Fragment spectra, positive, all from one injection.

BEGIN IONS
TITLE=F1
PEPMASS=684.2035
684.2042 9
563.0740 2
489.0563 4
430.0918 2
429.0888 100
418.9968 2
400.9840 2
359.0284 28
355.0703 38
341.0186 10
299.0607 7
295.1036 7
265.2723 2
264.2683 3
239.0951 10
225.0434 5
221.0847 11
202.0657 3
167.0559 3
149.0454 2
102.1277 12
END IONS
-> Reads as siloxane background ion. RT 6.9 min. Energy setting: 23.

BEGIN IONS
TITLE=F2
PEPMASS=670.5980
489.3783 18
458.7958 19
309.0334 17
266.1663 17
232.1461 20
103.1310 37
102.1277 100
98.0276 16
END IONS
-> Tentative composition C40H80NO6+. A better scan would help confirm this. RT 7.0 min. Energy setting: 23.

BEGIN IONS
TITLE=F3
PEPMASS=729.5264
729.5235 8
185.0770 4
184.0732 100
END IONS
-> Probably PC 32:3, C40H74NO8P, as [M+H]+. The selected precursor is its M+1 isotope peak. RT 6.7 min. Energy setting: 23.

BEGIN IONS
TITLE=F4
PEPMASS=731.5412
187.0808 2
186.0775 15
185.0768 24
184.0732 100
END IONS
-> Probably PC 32:2, C40H76NO8P, as [M+H]+. The selected precursor is its M+1 isotope peak. RT 6.9 min. Energy setting: 23.

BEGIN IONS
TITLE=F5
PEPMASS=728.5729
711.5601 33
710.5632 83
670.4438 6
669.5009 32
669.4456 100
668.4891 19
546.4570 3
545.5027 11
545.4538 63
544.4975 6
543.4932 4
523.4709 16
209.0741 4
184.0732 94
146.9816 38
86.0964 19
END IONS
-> Precursor loses H2O to 710.5632. The spectrum may be mixed. RT 6.8 min. Energy setting: 23.

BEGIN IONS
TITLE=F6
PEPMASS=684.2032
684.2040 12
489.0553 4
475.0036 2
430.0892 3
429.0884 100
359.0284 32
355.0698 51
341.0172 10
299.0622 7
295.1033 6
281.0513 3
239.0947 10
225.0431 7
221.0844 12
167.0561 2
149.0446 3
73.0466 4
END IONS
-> Reads as siloxane background ion. RT 6.7 min. Energy setting: 23.

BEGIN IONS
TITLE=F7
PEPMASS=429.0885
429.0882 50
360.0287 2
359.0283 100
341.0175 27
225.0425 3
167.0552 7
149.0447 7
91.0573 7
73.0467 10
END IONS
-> Reads as siloxane background ion. Possibly formed in the source. RT 6.9 min. Energy setting: 23.

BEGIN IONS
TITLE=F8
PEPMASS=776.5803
725.5583 4
719.4606 8
666.4828 5
595.4696 5 C32H68O7P+
594.4591 2
185.0767 13
184.0732 100 C5H15NO4P+
146.9822 2
END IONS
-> Tentative composition C42H83NO9P+. Likely class: Glycerophospholipids. RT 6.9 min. Energy setting: 23.

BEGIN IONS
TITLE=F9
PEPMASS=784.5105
784.5061 32 C40H76NNaO10P+ precursor
741.4461 3
726.5604 20
725.5594 2
697.4763 8 C37H71NaO8P+ loss of C3H5NO2
667.4863 5
643.5295 2
643.4674 6 C34H69NaO7P+
599.5007 18 C37H68NaO4+
577.5187 22 C37H69O4+
380.2470 3
207.9982 100 C3H8NNaO6P+
184.0733 26
164.0083 2
120.9662 2
END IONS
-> Likely formula C40H76NO10P ([M+Na]+, ion C40H76NNaO10P+). RT 6.8 min. Energy setting: 23.

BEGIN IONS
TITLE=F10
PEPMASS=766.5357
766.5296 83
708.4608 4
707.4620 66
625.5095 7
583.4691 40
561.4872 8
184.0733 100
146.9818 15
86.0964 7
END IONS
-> Precursor loses C3H9N to 707.4620. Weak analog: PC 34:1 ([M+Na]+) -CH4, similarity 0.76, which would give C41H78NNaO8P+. The spectrum may be mixed. RT 6.9 min. Energy setting: 23.

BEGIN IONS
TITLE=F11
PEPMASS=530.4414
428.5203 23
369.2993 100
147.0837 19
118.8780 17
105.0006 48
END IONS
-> Tentative composition C30H60NO6+. Much of the strong signal is not assigned to this ion. RT 6.7 min. Energy setting: 23.

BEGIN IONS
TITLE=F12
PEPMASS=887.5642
887.5591 10 C47H84O13P+ precursor
802.5367 4
785.5055 2
743.4664 2
726.5649 2
725.5549 5 C42H77O9+
666.4844 4
628.5372 5
627.5341 100 C41H71O4+
605.5386 3
346.6956 2
343.2636 4 C23H35O2+
341.3287 3
341.3049 35 C21H41O3+
284.0225 5
283.0182 14
269.2268 8 C20H29+
245.2263 3
229.2451 2
203.1799 3
99.1013 2
END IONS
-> A weak lead: PI 38:4, C47H83O13P, [M+H]+. RT 6.8 min. Energy setting: 23.

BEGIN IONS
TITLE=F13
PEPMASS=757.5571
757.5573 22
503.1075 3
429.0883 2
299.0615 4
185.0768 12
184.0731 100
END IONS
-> Probably PC 34:3, C42H78NO8P, as [M+H]+. The selected precursor is its M+1 isotope peak. RT 6.8 min. Energy setting: 23.

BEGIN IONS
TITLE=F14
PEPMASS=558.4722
541.3912 24
432.7728 18
426.0627 17
416.8337 19
407.0353 20
397.3311 100 C24H45O4+
369.3005 57 C22H41O4+
275.1005 20
215.1994 20
END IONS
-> Tentative composition C32H64NO6+. RT 6.8 min. Energy setting: 23.

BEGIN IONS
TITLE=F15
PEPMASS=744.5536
744.5537 22 C41H79NO8P+ precursor
712.5641 5
184.0732 100 C5H15NO4P+
END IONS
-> Likely formula C41H78NO8P ([M+H]+, ion C41H79NO8P+). RT 6.8 min. Energy setting: 23.

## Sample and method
Sample origin: Homo sapiens
Acquired on: Thermo Orbitrap Exploris 240
Sample: treatment: HCMV infection (TB40/E-GFP); strain: HFF-hTERT fibroblasts; material: cultured fibroblast cells; time: 48 hours post infection; sample source: Primary human fibroblast cells (HFF)
Study: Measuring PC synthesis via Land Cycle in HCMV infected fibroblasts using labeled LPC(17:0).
